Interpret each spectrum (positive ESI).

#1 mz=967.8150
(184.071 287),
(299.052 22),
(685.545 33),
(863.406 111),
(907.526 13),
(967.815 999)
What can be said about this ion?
Tentative composition C57H112N2O7P+. This scan alone may not settle the call. Retention 9.1 min.

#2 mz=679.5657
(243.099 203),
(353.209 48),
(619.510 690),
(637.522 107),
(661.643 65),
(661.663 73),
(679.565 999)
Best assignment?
Tentative composition C45H75O4+. This ion alone may not settle the call. Retention 9.1 min.

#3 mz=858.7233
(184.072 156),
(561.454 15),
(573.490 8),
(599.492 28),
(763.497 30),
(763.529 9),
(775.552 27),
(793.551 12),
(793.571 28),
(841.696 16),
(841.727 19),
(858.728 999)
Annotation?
Tentative composition C50H101NO7P+. Retention 9.2 min.

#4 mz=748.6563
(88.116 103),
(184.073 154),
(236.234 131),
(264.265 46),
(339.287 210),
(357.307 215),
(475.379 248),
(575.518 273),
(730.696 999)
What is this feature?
Tentative composition C45H91KNO4+. This ion alone may not settle the call. Retention 9.3 min.

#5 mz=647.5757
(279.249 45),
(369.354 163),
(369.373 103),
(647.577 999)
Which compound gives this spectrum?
Likely formula C45H74O2 ([M+H]+, ion C45H75O2+). Retention 9.4 min.

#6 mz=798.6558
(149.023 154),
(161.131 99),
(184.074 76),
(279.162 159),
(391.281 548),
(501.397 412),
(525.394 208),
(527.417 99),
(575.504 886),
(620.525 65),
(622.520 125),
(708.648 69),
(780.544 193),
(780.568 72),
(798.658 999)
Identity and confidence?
Tentative composition C50H88NO6+. Retention 9.4 min.

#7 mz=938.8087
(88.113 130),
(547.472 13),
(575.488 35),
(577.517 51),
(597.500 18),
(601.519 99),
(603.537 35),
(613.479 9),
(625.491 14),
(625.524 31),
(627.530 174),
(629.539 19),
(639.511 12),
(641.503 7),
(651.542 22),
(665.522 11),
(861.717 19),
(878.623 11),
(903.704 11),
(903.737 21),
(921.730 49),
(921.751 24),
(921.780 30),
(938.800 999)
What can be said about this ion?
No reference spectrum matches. No confident formula. Losses from the precursor: NH3 to 921.780. Low-mass fragments fit 88.113 C5H14N+. Retention 9.9 min.

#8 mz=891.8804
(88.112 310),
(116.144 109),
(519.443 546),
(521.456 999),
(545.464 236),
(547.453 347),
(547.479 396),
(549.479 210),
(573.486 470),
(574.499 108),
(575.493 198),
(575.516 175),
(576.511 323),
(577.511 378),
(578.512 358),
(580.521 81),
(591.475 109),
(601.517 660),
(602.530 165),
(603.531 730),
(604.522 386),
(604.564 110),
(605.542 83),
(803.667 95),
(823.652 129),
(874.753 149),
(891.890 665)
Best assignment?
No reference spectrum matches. No confident formula. Low-mass fragments fit 116.144 C7H18N+, 88.112 C5H14N+. Retention 9.9 min.

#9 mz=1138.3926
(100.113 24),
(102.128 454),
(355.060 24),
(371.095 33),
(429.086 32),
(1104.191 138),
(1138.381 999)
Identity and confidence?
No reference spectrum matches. No confident formula. Low-mass fragments fit 102.128 C6H16N+, 100.113 C6H14N+. Retention 9.9 min.

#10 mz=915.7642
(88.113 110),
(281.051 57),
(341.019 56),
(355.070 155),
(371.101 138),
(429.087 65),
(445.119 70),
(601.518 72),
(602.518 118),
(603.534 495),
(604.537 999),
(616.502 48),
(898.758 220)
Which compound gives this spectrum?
Tentative composition C57H103O8+. Retention 10.0 min.

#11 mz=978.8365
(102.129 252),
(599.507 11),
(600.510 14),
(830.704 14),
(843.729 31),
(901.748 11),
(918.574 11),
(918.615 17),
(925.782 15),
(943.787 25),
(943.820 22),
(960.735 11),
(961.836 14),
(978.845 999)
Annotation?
Tentative composition C63H110NO6+. The selected precursor is its M+2 isotope peak. Retention 10.0 min.

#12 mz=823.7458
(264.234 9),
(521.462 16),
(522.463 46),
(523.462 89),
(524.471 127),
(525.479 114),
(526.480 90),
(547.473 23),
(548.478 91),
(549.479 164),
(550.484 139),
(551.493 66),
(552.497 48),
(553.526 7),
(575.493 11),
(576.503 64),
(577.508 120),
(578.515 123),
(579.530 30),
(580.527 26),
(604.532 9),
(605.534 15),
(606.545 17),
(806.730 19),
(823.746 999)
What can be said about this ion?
Tentative composition C50H99N2O6+. Retention 10.2 min.

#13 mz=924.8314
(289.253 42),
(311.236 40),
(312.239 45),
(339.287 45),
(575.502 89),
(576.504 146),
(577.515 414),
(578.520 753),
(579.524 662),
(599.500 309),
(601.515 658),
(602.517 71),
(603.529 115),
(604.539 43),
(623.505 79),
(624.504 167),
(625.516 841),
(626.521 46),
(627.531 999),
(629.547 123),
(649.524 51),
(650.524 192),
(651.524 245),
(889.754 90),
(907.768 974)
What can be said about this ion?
Tentative composition C60H110NO5+. This ion alone may not settle the call. Retention 10.3 min.

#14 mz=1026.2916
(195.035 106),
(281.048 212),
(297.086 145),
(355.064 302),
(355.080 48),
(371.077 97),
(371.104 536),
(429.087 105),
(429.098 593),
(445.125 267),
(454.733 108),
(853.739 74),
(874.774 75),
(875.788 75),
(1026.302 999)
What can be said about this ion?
Reads as siloxane background ion. This scan alone may not settle the call. Retention 10.4 min.

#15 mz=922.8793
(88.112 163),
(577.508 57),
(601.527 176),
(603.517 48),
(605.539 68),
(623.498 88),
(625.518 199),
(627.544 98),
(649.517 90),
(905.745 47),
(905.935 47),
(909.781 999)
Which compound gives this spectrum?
Tentative composition C58H116NO6+. Retention 10.9 min.

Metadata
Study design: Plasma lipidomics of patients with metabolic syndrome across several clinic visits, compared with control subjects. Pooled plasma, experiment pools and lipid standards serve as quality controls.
Run details: run type: pooled QC
Project: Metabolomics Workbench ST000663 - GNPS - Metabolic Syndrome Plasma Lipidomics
